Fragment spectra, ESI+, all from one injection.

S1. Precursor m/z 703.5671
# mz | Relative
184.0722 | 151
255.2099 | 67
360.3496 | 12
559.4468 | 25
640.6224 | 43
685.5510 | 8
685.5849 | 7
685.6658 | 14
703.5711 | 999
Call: Candidate ion formulas, none certain: C47H75O4+ (63% of fragment height). RT 9.2 min.

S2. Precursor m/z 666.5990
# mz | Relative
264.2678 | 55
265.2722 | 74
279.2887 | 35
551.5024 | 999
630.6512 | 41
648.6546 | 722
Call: Likely inorganic or metal-containing ion. Confidence 0.80. RT 9.1 min.

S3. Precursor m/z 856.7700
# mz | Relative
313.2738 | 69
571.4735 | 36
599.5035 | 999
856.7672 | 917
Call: Tentative composition C53H103NNaO5+. This ion alone may not settle the call. Confidence 0.87. RT 10.7 min.
Fragment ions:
- 856.7672 C53H103NNaO5+ (precursor)
- 599.5035 C37H68NaO4+
- 313.2738 C19H37O3+

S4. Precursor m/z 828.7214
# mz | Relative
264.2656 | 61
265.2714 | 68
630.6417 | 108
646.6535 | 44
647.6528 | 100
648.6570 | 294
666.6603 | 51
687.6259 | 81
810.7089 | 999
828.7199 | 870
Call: Tentative composition C49H96NO8+. The selected precursor is its M+2 isotope peak. RT 8.6 min.

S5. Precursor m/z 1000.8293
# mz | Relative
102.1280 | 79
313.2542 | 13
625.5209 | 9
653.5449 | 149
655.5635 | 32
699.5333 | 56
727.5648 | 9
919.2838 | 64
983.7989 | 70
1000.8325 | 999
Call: Composition C65H110NO6+; not identified further. Class: Glycerolipids. Confidence 0.99. RT 10.4 min.
Fragment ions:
- 1000.8325 C65H110NO6+ (precursor)
- 983.7989 C65H107O6+
- 727.5648 C49H75O4+
- 699.5333 C47H71O4+
- 655.5635 C43H75O4+
- 313.2542 C22H33O+

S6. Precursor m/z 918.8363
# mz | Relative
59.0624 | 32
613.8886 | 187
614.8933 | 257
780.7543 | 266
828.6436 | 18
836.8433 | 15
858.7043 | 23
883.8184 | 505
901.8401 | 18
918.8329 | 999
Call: Tentative composition C58H110NO6+. The selected precursor is its M+2 isotope peak. RT 10.6 min.

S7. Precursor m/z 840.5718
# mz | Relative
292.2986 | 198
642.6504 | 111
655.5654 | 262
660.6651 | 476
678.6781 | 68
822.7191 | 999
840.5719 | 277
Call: Tentative composition C46H83NO10P+. Some main peaks are unassigned, so the spectrum may be mixed. RT 8.7 min.

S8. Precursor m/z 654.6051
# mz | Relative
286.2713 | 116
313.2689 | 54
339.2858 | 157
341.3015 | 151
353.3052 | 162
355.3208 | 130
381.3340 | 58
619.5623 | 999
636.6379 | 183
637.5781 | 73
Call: Candidate ion formulas, none certain: C40H80NO5+ (48% of fragment height). The first would be C40H76O5 as [M+NH4]+. Under C40H80NO5+: fragments: 637.5781 C40H77O5+, 619.5623 C40H75O4+, 381.3340 C24H45O3+, 355.3208 C22H43O3+, 353.3052 C22H41O3+. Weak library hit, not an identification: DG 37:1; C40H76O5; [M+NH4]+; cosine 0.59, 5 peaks. RT 8.6 min.

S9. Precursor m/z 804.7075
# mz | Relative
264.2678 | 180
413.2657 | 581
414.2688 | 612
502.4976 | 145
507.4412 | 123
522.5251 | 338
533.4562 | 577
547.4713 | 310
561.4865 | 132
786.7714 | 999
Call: Composition C50H94NO6+; not identified further. Class: Glycerolipids. Confidence 1.00. RT 9.8 min.
Fragment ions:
- 561.4865 C36H65O4+
- 547.4713 C35H63O4+
- 533.4562 C34H61O4+
- 522.5251 C34H68NO2+
- 507.4412 C32H59O4+
- 502.4976 C34H64NO+
- 413.2657 C26H37O4+
- 264.2678 C18H34N+

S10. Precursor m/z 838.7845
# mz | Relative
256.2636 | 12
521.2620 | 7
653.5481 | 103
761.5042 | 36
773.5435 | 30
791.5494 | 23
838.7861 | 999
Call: Tentative composition C52H104NO6+. RT 9.9 min.

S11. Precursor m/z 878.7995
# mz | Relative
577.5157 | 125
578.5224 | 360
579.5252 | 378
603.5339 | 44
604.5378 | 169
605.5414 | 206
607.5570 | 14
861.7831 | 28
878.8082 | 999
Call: Tentative composition C55H106NO6+. The selected precursor is its M+2 isotope peak. RT 10.5 min.

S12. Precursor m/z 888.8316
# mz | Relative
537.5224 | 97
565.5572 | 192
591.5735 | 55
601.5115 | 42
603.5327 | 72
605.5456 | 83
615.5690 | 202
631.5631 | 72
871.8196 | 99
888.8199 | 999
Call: Likely formula C57H106O5 ([M+NH4]+, ion C57H110NO5+). Confidence 0.82. RT 11.0 min.
Fragment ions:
- 631.5631 C41H75O4+
- 615.5690 C41H75O3+
- 603.5327 C39H71O4+
- 591.5735 C39H75O3+
- 565.5572 C37H73O3+
- 537.5224 C35H69O3+

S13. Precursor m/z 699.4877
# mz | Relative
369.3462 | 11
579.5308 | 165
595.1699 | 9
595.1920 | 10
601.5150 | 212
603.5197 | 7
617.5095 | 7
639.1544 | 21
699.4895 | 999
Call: Likely formula C37H73O8P ([M+Na]+, ion C37H73NaO8P+). Class: Glycerophospholipids. Confidence 0.80. RT 10.6 min.
Fragment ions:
- 699.4895 C37H73NaO8P+ (precursor)
- 601.5150 C37H70NaO4+
- 579.5308 C35H72NaO4+

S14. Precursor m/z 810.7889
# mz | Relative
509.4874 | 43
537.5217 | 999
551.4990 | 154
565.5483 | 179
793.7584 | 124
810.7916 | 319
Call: Tentative composition C51H104NO5+. This ion alone may not settle the call. Confidence 0.72. RT 10.9 min.
Fragment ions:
- 810.7916 C51H104NO5+ (precursor)
- 537.5217 C35H69O3+

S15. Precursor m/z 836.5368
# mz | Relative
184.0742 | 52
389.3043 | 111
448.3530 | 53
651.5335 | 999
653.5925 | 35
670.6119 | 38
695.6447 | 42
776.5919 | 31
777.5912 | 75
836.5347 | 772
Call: Tentative composition C46H79NO10P+. Class: Glycerophospholipids. This scan alone may not settle the call. Confidence 0.88. RT 8.6 min.
Fragment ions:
- 836.5347 C46H79NO10P+ (precursor)
- 448.3530 C24H51NO4P+
- 389.3043 C25H41O3+
- 184.0742 C5H15NO4P+

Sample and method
Organism: Mus musculus
Method: QTOF positive mode
Genotype: wild type
Material: macrophages
Data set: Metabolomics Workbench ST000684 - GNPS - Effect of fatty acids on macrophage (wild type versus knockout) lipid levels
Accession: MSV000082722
